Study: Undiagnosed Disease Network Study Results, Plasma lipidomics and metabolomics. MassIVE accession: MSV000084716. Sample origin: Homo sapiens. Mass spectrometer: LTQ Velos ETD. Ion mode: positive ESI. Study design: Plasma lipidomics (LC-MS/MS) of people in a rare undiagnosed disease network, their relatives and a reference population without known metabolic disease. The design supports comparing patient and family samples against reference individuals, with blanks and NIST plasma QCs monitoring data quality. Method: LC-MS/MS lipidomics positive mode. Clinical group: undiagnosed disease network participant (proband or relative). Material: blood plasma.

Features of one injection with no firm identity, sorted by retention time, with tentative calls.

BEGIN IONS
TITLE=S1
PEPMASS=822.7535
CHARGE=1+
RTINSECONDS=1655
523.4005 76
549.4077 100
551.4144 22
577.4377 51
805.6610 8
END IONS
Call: Best ion formula, uncertain: C51H100NO6+. Much of the strong signal is not assigned to this ion.

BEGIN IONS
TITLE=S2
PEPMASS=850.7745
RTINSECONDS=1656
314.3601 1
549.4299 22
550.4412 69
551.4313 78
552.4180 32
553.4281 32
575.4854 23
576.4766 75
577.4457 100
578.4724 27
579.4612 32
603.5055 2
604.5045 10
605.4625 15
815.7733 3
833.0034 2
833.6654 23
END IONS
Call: Best ion formula, uncertain: C53H102NO6+. The selected precursor is its M+2 isotope peak.

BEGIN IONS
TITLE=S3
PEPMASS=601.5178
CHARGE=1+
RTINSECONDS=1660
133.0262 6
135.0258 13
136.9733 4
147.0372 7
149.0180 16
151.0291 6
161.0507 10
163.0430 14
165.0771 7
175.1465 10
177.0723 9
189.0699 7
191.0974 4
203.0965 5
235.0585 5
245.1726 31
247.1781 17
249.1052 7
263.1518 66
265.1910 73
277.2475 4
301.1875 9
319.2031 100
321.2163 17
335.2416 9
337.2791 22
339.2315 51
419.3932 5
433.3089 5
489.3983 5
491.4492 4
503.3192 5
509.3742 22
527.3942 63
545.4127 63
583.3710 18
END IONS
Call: Best ion formula, uncertain: C39H69O4+. This scan alone may not settle the call. Much of the strong signal is not assigned to this ion.

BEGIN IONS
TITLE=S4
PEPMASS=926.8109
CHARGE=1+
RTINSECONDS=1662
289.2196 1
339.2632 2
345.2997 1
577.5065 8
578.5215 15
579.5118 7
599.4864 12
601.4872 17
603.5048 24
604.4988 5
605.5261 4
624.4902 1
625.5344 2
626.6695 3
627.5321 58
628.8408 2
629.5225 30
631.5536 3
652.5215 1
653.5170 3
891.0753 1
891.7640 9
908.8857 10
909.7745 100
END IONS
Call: Best ion formula, uncertain: C59H106NO6+. The selected precursor is its M+2 isotope peak.

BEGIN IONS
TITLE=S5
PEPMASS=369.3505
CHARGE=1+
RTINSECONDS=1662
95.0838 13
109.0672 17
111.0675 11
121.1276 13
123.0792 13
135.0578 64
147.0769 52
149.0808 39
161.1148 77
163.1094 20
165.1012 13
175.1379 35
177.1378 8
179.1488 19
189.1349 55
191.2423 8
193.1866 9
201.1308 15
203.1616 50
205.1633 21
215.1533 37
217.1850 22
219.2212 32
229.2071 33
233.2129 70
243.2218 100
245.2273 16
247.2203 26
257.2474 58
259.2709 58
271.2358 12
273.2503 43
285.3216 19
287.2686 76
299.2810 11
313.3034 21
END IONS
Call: Ion formula C27H45+; adduct and structure open. This scan alone may not settle the call. Much of the strong signal is not assigned to this ion.

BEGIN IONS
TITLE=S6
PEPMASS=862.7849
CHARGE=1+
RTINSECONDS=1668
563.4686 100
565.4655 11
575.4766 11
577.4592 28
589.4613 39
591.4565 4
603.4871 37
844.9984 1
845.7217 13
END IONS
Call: Ion formula C54H104NO6+; adduct and structure open. This scan alone may not settle the call. Much of the strong signal is not assigned to this ion.

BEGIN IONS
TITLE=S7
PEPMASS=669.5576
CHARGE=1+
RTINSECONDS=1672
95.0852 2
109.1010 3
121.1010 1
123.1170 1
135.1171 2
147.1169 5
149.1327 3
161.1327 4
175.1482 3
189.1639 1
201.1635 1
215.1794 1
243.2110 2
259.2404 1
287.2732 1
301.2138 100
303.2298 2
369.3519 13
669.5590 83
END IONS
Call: A weak lead: CE 18:3, C45H74O2, [M+Na]+. (p = 0.55).
Peaks: 147.1169 C11H15+; 161.1327 C12H17+; 301.2138 C18H30NaO2+; 369.3519 C27H45+; 669.5590 precursor

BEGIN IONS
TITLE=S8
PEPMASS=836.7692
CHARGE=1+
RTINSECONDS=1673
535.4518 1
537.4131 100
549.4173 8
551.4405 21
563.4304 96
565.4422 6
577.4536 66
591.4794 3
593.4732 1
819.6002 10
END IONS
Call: Best ion formula, uncertain: C52H102NO6+. This scan alone may not settle the call. Much of the strong signal is not assigned to this ion.

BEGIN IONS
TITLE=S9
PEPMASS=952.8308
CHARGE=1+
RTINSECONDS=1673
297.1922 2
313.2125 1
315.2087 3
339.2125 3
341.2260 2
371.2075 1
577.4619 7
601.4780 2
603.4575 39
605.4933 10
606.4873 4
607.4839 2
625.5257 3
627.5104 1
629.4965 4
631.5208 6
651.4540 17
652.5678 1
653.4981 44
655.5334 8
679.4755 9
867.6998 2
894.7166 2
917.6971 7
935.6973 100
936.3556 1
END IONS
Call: Best ion formula, uncertain: C61H110NO6+. Much of the strong signal is not assigned to this ion.

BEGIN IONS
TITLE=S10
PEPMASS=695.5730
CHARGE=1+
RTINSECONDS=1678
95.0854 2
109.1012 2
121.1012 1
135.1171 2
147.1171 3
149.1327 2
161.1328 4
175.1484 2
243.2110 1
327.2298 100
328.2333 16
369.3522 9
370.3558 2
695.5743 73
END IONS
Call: Probably CE 20:4, C47H76O2, as [M+Na]+. (p = 0.80).
Peaks: 327.2298 C20H32NaO2+; 369.3522 C27H45+; 695.5743 precursor

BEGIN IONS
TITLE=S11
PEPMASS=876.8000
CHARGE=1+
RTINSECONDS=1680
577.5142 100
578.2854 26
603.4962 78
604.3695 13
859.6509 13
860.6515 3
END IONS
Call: Best ion formula, uncertain: C55H106NO6+. Much of the strong signal is not assigned to this ion.

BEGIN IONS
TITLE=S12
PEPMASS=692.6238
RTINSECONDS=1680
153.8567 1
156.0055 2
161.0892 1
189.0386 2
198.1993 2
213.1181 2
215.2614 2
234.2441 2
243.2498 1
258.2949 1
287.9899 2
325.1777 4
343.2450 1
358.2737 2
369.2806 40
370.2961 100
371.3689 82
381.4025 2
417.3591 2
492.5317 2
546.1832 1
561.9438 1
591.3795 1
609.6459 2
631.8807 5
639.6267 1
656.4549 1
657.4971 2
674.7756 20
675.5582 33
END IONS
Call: Best ion formula, uncertain: C47H80NO2+. The selected precursor is its M+2 isotope peak.

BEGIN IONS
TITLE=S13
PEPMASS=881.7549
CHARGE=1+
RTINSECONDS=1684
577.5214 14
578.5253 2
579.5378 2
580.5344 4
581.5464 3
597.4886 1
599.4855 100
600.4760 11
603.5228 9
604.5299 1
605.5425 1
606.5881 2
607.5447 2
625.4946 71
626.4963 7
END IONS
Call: Best ion formula, uncertain: C55H102NaO6+. This scan alone may not settle the call. Much of the strong signal is not assigned to this ion.

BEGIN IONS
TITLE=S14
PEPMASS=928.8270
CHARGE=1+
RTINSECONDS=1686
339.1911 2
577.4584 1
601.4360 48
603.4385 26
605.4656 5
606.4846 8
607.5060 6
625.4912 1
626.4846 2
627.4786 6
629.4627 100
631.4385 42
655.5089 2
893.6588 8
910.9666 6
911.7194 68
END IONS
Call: Ion formula C59H110NO6+; adduct and structure open. This scan alone may not settle the call. Much of the strong signal is not assigned to this ion.

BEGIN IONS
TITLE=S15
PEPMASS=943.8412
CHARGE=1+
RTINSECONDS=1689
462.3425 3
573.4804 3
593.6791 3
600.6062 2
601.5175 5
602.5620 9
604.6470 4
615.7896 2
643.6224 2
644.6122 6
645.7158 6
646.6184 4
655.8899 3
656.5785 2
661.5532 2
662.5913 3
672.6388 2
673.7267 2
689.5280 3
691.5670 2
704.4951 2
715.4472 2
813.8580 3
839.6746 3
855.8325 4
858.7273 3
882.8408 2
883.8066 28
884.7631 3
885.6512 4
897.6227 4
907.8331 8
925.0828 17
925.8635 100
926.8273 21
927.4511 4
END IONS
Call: Best ion formula, uncertain: C59H111N2O6+. This ion alone may not settle the call.

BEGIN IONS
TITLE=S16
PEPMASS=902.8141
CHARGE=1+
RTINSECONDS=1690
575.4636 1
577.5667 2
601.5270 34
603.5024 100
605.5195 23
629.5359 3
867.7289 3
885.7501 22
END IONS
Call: Best ion formula, uncertain: C57H108NO6+. This scan alone may not settle the call.
